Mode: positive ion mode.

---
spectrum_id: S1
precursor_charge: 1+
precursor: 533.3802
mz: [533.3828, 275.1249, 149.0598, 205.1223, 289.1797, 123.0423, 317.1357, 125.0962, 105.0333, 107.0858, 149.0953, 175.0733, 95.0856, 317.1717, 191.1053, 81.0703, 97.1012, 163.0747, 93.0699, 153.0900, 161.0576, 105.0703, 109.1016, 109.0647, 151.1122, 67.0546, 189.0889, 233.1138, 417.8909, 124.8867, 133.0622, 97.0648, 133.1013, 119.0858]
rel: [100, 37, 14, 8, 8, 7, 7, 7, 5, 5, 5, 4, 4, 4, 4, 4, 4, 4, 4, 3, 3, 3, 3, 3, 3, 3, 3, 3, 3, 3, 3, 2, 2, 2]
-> Tentative composition C30H54NaO6+. This scan alone may not settle the call. RT = 5.8 min.
Assigned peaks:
  67.0546 C5H7+
  81.0703 C6H9+
  93.0699 C7H9+
  95.0856 C7H11+
  97.0648 C6H9O+
  97.1012 C7H13+
  105.0333 C7H5O+
  105.0703 C8H9+
  107.0858 C8H11+
  109.0647 C7H9O+
  109.1016 C8H13+
  119.0858 C9H11+
  123.0423 C5H8NaO2+
  125.0962 C8H13O+
  133.0622 C7H10NaO+
  133.1013 C10H13+
  149.0598 C9H9O2+
  149.0953 C10H13O+
  151.1122 C10H15O+
  153.0900 C9H13O2+
  161.0576 C8H10NaO2+
  163.0747 C10H11O2+
  175.0733 C9H12NaO2+
  189.0889 C10H14NaO2+
  205.1223 C13H17O2+
  233.1138 C12H18NaO3+
  275.1249 C14H20NaO4+
  289.1797 C18H25O3+
  317.1717 C17H26NaO4+
  533.3828 C30H54NaO6+ (precursor)

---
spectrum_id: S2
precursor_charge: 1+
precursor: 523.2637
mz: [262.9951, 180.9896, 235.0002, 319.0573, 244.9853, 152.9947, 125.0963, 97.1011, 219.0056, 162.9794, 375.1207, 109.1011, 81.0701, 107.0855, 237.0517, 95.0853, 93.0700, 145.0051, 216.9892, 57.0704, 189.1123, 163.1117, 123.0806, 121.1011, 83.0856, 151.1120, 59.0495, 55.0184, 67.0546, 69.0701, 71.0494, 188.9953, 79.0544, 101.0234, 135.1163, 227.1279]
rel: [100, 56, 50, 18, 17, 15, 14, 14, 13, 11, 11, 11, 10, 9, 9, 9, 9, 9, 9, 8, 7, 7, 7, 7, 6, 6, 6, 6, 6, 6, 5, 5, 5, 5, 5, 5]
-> Tentative composition C22H45NaO10P+. Another ion of the same compound would help confirm this. RT = 5.8 min.
Assigned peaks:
  55.0184 C3H3O+
  57.0704 C4H9+
  59.0495 C3H7O+
  67.0546 C5H7+
  69.0701 C5H9+
  71.0494 C4H7O+
  79.0544 C6H7+
  81.0701 C6H9+
  83.0856 C6H11+
  93.0700 C7H9+
  95.0853 C7H11+
  97.1011 C7H13+
  101.0234 C4H5O3+
  107.0855 C8H11+
  109.1011 C8H13+
  121.1011 C9H13+
  123.0806 C8H11O+
  125.0963 C8H13O+
  135.1163 C10H15+
  151.1120 C10H15O+
  162.9794 C4H4O5P+
  163.1117 C11H15O+
  189.1123 C9H17O4+
  227.1279 C12H19O4+

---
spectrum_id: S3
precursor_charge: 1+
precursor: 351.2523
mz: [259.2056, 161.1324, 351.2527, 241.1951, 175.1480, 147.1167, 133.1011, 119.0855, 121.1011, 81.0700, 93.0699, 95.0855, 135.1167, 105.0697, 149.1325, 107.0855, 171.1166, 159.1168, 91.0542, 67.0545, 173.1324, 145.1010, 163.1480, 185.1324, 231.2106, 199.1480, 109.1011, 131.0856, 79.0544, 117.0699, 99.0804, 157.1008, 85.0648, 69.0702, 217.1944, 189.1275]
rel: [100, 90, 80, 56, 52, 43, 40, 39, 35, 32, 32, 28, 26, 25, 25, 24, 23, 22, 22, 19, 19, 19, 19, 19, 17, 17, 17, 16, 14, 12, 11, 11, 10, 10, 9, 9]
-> Probably MG 18:4, C21H34O4, as [M+H]+. RT = 5.8 min.
Assigned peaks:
  67.0545 C5H7+
  69.0702 C5H9+
  79.0544 C6H7+
  81.0700 C6H9+
  85.0648 C5H9O+
  91.0542 C7H7+
  93.0699 C7H9+
  95.0855 C7H11+
  99.0804 C6H11O+
  105.0697 C8H9+
  107.0855 C8H11+
  109.1011 C8H13+
  117.0699 C9H9+
  119.0855 C9H11+
  121.1011 C9H13+
  131.0856 C10H11+
  133.1011 C10H13+
  135.1167 C10H15+
  145.1010 C11H13+
  147.1167 C11H15+
  149.1325 C11H17+
  157.1008 C12H13+ loss of C9H22O4
  159.1168 C12H15+ loss of C9H20O4
  161.1324 C12H17+ loss of C9H18O4
  163.1480 C12H19+ loss of C9H16O4
  171.1166 C13H15+ loss of C8H20O4
  173.1324 C13H17+ loss of C8H18O4
  175.1480 C13H19+ loss of C8H16O4
  185.1324 C14H17+ loss of C7H18O4
  189.1275 C13H17O+ loss of C8H18O3
  217.1944 C16H25+ loss of C5H10O4
  231.2106 C17H27+ loss of C4H8O4
  241.1951 C18H25+ loss of C3H10O4
  259.2056 C18H27O+ loss of C3H8O3
  351.2527 C21H35O4+ (precursor)

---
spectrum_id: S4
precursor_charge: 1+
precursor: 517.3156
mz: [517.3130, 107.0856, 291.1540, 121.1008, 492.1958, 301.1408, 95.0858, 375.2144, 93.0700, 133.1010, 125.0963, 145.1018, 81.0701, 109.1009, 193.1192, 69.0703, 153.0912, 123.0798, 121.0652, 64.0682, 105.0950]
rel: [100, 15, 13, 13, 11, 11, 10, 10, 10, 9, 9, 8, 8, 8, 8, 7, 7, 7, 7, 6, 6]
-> Tentative composition C30H45O7+. RT = 5.8 min.
Chance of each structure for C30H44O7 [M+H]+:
  Saponaceolide F, C=C1CCC(CC=C2CCC3(OC2)OC2(O)CCC3(C)OC2(C)C)C(C)(C)C1CC=C1C(=O)OCC1O, p=0.13
  none of these, p=0.87
Assigned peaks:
  69.0703 C5H9+
  81.0701 C6H9+
  93.0700 C7H9+
  95.0858 C7H11+
  107.0856 C8H11+
  109.1009 C8H13+
  121.0652 C8H9O+
  121.1008 C9H13+
  123.0798 C8H11O+
  125.0963 C8H13O+
  133.1010 C10H13+
  145.1018 C11H13+
  153.0912 C9H13O2+
  517.3130 C30H45O7+ (precursor)

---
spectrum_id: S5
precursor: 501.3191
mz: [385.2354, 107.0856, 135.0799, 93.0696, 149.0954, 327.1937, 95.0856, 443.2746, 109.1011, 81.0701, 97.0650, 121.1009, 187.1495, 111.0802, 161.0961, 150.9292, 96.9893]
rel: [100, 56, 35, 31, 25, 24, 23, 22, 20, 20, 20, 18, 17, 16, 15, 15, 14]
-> Fragments with one fitting formula: 121.1009 C9H13+, 111.0802 C7H11O+, 109.1011 C8H13+, 107.0856 C8H11+, 97.0650 C6H9O+, 95.0856 C7H11+, 93.0696 C7H9+, 81.0701 C6H9+. RT = 5.8 min

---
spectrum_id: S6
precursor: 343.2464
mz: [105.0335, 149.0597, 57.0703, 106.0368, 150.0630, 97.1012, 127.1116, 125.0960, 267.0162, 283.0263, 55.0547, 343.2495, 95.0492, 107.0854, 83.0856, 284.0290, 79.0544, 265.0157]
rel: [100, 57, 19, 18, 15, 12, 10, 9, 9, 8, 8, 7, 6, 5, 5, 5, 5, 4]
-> Fragments with one fitting formula: 127.1116 C8H15O+, 125.0960 C8H13O+, 107.0854 C8H11+, 97.1012 C7H13+, 95.0492 C6H7O+, 83.0856 C6H11+, 57.0703 C4H9+, 55.0547 C4H7+. RT = 5.8 min

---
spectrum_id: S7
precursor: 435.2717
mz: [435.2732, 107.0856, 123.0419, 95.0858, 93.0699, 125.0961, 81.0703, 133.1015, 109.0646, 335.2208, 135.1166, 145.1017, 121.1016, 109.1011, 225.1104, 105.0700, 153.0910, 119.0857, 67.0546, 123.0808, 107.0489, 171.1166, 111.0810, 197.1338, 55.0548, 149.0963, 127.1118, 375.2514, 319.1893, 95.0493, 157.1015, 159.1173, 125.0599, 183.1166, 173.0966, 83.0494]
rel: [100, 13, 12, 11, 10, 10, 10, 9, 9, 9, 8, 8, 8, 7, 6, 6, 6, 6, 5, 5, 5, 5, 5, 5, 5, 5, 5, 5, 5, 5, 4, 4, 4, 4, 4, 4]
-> C23H40NaO6+; most likely C23H40O6 as [M+Na]+. No structure assigned. Another ion of the same compound would help confirm this. RT = 5.8 min.
Assigned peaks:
  55.0548 C4H7+
  67.0546 C5H7+
  81.0703 C6H9+
  83.0494 C5H7O+
  93.0699 C7H9+
  95.0493 C6H7O+
  95.0858 C7H11+
  105.0700 C8H9+
  107.0489 C7H7O+
  107.0856 C8H11+
  109.0646 C7H9O+
  109.1011 C8H13+
  111.0810 C7H11O+
  119.0857 C9H11+
  121.1016 C9H13+
  123.0419 C5H8NaO2+
  123.0808 C8H11O+
  125.0599 C7H9O2+
  125.0961 C8H13O+
  127.1118 C8H15O+
  133.1015 C10H13+
  135.1166 C10H15+
  145.1017 C11H13+
  149.0963 C10H13O+
  153.0910 C9H13O2+
  157.1015 C12H13+
  159.1173 C12H15+
  171.1166 C13H15+
  173.0966 C12H13O+
  183.1166 C14H15+
  225.1104 C10H18NaO4+
  335.2208 C20H31O4+ loss of C3H9NaO2
  375.2514 C21H36NaO4+ loss of C2H4O2
  435.2732 C23H40NaO6+ (precursor)

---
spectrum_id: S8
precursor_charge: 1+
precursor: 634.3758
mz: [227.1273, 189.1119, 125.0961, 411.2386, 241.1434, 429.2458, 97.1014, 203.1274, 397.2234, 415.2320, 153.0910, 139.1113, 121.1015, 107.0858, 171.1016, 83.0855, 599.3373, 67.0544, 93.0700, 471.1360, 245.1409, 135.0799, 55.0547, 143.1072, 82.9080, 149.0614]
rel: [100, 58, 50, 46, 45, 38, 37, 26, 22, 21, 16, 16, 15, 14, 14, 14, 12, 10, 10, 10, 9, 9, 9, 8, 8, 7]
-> Fragments with one fitting formula: 171.1016 C9H15O3+, 153.0910 C9H13O2+, 139.1113 C9H15O+, 135.0799 C9H11O+, 125.0961 C8H13O+, 121.1015 C9H13+, 107.0858 C8H11+, 97.1014 C7H13+, 93.0700 C7H9+, 83.0855 C6H11+, 67.0544 C5H7+. RT = 5.8 min

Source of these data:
Source given for the study: environmental samples
MS platform: Q Exactive
Preparation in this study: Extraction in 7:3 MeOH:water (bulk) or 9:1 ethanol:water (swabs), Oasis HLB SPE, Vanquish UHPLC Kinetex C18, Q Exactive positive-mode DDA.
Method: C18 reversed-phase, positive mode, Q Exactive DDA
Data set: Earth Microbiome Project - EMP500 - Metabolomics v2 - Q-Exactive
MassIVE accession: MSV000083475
